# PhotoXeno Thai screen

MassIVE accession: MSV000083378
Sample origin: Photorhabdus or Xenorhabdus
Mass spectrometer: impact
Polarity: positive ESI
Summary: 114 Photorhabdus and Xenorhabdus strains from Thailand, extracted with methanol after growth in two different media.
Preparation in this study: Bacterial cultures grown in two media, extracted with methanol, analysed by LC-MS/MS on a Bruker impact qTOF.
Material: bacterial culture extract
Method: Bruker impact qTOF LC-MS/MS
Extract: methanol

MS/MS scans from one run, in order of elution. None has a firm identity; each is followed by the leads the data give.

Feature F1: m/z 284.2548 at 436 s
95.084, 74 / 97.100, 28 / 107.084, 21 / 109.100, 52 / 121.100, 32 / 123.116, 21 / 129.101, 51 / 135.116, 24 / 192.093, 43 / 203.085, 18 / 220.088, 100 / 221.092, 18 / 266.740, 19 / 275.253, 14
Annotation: By mass alone: 97.100 C7H13+.

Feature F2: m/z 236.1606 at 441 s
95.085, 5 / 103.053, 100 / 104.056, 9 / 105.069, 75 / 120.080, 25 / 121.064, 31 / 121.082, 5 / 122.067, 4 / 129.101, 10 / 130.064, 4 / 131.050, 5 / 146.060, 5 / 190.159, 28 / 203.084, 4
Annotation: C14H22NO2+; most likely C14H21NO2 as [M+H]+. No structure assigned. Estimated probability 0.73.

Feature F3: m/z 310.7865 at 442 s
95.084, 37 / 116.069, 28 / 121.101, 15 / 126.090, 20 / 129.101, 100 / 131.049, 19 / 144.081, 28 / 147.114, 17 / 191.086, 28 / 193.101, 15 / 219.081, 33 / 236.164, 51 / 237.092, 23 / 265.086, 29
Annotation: Unassigned.
